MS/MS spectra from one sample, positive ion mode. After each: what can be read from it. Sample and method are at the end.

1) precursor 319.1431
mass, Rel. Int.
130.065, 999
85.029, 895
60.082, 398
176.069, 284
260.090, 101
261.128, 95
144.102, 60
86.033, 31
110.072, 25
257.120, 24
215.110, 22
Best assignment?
By mass alone: 130.065 C9H8N+, 85.029 C4H5O2+. Often a marker: 130.065 (indole methylene), 85.029 (the acylcarnitine marker); isomers are possible.

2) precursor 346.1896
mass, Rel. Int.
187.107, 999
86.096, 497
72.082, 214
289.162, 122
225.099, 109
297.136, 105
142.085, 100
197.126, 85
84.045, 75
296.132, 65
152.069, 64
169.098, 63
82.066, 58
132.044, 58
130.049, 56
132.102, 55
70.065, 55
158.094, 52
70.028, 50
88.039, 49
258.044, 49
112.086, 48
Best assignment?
By mass alone: 132.102 C6H14NO2+, 86.096 C5H12N+, 70.065 C4H8N+. Often a marker: 86.096 (leucine or isoleucine immonium); isomers are possible.

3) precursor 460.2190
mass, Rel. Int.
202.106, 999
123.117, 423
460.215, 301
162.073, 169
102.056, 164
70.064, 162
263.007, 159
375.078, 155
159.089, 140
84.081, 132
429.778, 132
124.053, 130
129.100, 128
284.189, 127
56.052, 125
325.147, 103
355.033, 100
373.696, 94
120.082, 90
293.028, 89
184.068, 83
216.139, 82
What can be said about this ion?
By mass alone: 123.117 C9H15+, 84.081 C5H10N+.

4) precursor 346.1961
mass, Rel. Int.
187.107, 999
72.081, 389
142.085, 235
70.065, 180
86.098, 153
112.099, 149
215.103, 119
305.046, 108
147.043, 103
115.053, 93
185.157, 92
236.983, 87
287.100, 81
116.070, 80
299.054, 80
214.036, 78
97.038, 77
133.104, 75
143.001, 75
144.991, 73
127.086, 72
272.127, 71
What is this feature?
By mass alone: 116.070 C5H10NO2+, 72.081 C4H10N+, 70.065 C4H8N+. Often a marker: 70.065 (proline immonium); isomers are possible.

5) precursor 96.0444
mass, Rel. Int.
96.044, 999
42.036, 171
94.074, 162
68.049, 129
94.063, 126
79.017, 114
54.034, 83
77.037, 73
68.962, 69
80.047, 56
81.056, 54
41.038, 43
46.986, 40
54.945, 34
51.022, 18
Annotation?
C5H6NO+; most likely C5H5NO as [M+H]+. No structure assigned.

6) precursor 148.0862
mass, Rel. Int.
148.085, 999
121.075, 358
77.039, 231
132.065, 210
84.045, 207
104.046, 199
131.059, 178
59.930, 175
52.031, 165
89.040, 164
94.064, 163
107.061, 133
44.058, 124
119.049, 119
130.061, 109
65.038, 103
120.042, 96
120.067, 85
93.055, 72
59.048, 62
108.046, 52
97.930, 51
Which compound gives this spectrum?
Precursor loses NH3 to 131.059, HCN to 121.075. By mass alone: 121.075 C7H9N2+, 119.049 C8H7O+.

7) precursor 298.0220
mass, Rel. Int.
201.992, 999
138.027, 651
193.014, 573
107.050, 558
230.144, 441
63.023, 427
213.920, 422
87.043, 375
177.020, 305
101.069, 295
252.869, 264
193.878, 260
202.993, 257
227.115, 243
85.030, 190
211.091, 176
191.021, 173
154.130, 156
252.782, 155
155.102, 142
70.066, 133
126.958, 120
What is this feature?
By mass alone: 63.023 C5H3+.

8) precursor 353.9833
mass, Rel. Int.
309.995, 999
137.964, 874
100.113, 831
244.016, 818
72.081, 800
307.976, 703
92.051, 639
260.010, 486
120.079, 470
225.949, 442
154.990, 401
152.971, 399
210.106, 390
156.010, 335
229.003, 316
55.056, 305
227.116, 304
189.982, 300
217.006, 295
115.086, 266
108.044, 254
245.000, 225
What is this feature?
By mass alone: 115.086 C5H11N2O+, 108.044 C6H6NO+, 72.081 C4H10N+.

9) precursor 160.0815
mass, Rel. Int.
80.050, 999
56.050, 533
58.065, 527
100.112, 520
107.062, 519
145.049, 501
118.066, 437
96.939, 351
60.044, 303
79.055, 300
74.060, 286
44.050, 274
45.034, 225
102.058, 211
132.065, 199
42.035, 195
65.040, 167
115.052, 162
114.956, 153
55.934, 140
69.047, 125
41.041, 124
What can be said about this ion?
No annotation.

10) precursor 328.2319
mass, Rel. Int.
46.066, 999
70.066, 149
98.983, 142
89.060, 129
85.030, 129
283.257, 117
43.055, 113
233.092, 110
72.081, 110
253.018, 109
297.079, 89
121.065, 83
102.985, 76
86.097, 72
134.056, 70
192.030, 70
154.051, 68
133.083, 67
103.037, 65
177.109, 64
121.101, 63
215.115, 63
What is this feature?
By mass alone: 121.101 C9H13+, 89.060 C4H9O2+, 72.081 C4H10N+.

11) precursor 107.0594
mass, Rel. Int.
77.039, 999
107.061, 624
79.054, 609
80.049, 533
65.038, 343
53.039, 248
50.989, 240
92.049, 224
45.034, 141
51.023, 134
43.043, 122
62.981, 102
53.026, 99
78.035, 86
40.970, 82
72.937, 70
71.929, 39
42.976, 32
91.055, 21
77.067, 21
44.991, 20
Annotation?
Precursor loses HCN to 80.049, CH2O2 + H2O to 43.043. By mass alone: 92.049 C6H6N+, 79.054 C6H7+, 77.039 C6H5+, 65.038 C5H5+, 51.023 C4H3+.

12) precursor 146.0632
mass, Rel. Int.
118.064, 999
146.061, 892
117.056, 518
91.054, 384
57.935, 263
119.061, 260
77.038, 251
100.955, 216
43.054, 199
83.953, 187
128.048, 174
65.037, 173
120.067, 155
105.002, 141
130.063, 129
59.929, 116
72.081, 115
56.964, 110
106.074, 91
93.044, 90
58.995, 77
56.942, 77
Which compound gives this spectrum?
By mass alone: 43.054 C3H7+.

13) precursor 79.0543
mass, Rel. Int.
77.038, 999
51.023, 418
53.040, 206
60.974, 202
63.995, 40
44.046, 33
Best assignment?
Tentative composition C6H7+.

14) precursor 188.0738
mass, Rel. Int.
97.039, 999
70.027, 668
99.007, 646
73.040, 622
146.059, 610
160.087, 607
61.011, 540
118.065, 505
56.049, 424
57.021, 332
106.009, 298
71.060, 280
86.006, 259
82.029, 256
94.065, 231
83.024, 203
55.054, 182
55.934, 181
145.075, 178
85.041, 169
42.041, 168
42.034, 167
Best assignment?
Tentative composition C8H14NO2S+. This spectrum alone may not be enough to confirm it. Much of the strong signal is not assigned to this ion.

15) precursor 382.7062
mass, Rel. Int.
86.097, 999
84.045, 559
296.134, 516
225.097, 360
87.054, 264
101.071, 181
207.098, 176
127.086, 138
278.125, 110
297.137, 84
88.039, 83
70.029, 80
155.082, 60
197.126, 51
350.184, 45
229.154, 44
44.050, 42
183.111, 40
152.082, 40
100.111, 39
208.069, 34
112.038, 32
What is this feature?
By mass alone: 101.071 C4H9N2O+, 88.039 C3H6NO2+, 86.097 C5H12N+, 70.029 C3H4NO+. Often a marker: 86.097 (leucine or isoleucine immonium); isomers are possible.

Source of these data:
Species: Homo sapiens
Mass spectrometer: 6545 Q-TOF LC/MS
Title: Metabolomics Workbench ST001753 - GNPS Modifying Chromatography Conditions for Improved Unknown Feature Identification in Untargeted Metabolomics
